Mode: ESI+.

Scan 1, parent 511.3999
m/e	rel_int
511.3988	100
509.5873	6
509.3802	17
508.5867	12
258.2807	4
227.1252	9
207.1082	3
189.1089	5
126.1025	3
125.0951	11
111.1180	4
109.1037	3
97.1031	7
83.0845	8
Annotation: Ion formula probably C30H55O6+. Eluted at 492 s.

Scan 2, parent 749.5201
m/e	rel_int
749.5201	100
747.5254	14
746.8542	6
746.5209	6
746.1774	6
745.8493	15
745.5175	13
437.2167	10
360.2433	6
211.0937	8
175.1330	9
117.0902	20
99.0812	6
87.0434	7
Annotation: Fragments with one fitting formula: 99.0812 C6H11O+, 87.0434 C4H7O2+. No formula scored well. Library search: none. Eluted at 536 s.

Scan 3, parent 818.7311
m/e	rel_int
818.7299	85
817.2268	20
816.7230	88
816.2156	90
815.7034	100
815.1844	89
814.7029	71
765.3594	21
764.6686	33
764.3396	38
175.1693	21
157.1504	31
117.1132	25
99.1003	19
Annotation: Fragments with one fitting formula: 117.1132 C4H13N4+. No formula scored well. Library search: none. Eluted at 576 s.

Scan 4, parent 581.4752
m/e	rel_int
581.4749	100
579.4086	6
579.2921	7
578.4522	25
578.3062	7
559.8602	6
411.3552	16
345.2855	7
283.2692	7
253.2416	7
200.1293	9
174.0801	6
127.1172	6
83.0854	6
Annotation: Fragments with one fitting formula: 83.0854 C6H11+. No formula scored well. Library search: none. Eluted at 576 s.

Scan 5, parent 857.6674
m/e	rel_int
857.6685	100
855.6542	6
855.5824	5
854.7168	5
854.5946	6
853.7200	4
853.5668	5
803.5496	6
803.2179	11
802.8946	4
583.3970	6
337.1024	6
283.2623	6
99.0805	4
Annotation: Fragments with one fitting formula: 99.0805 C6H11O+. No formula scored well. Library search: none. Eluted at 623 s.

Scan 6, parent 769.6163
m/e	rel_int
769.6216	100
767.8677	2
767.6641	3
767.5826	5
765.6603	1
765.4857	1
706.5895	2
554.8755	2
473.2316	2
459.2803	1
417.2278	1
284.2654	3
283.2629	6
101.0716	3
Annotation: Fragments with one fitting formula: 101.0716 C4H9N2O+. No formula scored well. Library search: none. Eluted at 630 s.

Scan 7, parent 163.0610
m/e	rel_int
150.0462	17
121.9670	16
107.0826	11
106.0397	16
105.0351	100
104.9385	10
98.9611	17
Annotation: Ion formula probably C7H7N4O+. This scan alone may not settle the call. Eluted at 712 s.

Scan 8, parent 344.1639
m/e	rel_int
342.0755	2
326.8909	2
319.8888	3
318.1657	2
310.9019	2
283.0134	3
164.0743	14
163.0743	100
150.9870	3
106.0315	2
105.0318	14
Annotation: Ranked ion formulas (unconfirmed): C15H26N3O4S+ (score 0.09, explains 48%). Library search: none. Eluted at 772 s.

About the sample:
Species: Homo sapiens
Mass spectrometer: maXis
Sample: material: feces
Study: Danone fermentation study
Repository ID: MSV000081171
